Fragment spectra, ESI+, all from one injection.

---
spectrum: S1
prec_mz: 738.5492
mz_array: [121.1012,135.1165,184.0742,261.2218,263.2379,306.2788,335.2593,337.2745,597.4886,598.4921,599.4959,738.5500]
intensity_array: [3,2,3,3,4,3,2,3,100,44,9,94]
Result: Formula candidates: C42H77NO7P+ (score 0.23, explains 95%). Observed at 607 s.

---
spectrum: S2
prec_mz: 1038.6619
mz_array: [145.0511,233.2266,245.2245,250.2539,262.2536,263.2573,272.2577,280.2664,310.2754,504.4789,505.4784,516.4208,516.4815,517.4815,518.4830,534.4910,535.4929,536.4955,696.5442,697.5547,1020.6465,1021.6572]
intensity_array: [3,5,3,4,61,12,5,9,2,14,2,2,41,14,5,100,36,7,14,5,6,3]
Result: Likely formula C52H95NO19 ([M+H]+, ion C52H96NO19+). Much of the strong signal is not assigned to this ion. Observed at 561 s.

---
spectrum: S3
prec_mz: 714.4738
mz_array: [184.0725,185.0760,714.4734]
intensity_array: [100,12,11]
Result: Tentative composition C38H69NO9P+. Observed at 493 s.

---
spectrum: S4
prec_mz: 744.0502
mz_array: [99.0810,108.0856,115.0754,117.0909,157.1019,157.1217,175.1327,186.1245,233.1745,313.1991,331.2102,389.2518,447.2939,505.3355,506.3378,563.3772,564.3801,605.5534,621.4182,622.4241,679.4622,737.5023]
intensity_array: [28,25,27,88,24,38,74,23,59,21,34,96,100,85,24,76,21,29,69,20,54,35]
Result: Small ions: 157.1019 C12H13+, 99.0810 C6H11O+. Observed at 593 s.

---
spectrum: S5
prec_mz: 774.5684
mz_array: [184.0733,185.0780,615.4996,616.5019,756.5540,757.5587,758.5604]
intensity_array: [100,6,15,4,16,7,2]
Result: Precursor loses H2O to 756.5540. Tentatively the lipid PC 34:2;O (C42H80NO9P, [M+H]+). Observed at 579 s.

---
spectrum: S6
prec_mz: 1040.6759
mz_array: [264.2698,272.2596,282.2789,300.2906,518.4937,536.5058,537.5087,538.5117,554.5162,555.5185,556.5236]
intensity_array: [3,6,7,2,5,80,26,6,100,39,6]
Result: Tentative composition C52H98NO19+. Much of the strong signal is not assigned to this ion. Observed at 571 s.

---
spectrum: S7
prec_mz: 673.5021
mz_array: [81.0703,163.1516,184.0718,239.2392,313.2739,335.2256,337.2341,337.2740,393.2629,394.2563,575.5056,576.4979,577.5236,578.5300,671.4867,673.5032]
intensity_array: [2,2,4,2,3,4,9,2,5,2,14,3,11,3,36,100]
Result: Tentative composition C39H70NaO7+. Observed at 602 s.

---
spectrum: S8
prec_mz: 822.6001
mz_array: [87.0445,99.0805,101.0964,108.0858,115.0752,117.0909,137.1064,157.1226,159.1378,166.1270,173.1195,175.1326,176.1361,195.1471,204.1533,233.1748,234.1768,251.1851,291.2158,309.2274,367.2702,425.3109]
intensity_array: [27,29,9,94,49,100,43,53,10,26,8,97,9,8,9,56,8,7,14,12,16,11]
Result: Tentative composition C45H86NNaO8P+. Observed at 628 s.

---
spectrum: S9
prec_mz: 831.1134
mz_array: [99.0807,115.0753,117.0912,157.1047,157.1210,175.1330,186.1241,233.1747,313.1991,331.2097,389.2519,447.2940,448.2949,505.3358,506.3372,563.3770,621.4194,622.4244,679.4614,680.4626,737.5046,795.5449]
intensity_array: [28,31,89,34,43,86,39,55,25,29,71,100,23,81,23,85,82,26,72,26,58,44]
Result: No annotation. Observed at 631 s.

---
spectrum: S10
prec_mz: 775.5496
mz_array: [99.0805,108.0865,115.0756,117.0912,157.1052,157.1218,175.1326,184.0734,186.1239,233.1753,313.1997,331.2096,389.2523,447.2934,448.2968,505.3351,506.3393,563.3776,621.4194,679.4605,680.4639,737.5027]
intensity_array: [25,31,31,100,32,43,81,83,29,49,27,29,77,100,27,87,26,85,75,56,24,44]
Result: No confident match or formula. Observed at 606 s.

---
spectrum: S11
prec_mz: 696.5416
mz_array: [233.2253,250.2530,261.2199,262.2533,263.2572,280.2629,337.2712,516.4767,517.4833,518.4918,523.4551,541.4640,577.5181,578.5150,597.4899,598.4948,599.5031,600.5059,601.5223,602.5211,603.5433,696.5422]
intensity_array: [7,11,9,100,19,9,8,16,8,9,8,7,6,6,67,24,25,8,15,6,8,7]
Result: Precursor loses C6H12O6 to 516.4767. Tentatively the lipid HexCer 34:3;O2 (C40H73NO8, [M+H]+). Observed at 600 s.

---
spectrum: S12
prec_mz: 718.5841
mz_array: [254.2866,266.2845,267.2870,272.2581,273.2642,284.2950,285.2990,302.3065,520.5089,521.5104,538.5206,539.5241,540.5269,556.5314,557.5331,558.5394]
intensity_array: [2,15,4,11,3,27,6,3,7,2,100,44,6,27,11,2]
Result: Precursor loses C6H10O5 to 556.5314, C6H12O6 to 538.5206. Tentatively the lipid HexCer 34:0;O3 (C40H79NO9, [M+H]+). Observed at 631 s.

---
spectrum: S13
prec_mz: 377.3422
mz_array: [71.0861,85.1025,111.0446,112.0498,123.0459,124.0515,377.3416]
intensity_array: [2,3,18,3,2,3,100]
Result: Likely 5-Nonadecylresorcinol, CCCCCCCCCCCCCCCCCCCc1cc(O)cc(O)c1 or a close isomer (C25H44O2, [M+H]+). Observed at 605 s.
Candidates for C25H44O2 [M+H]+, with the chance of each: 5-Nonadecylresorcinol, CCCCCCCCCCCCCCCCCCCc1cc(O)cc(O)c1: 75% | something else: 25%

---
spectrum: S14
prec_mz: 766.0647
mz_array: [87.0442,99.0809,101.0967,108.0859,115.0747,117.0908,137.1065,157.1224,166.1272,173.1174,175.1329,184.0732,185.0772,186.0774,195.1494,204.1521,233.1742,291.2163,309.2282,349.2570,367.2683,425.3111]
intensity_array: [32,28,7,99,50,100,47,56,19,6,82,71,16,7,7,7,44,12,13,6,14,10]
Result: Small ions: 101.0967 C6H13O+, 99.0809 C6H11O+, 87.0442 C4H7O2+. Observed at 604 s.

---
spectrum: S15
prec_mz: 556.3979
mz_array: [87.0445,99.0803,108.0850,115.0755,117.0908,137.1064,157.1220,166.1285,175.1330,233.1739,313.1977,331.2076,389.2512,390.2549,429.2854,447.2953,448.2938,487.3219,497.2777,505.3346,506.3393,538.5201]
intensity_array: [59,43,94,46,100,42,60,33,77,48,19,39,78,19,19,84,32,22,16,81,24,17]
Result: Small ions: 87.0445 C4H7O2+. Observed at 628 s.

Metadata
Source given for the study: food metagenome
Acquired on: maXis
Preparation in this study: Ethanol extraction of food samples; C18 reversed-phase UHPLC on a Bruker maXis Impact, positive-mode LC-MS/MS.
This injection: method: C18 RP-UHPLC, positive mode, maXis Impact; material: small bird diets 75; extract: ethanol; food group: Mixed_seeds
Dataset: GFOP - Food - Plate15 grain
Keywords: Global FoodOmics, GFOP, food, grain, metabolome, microbiome
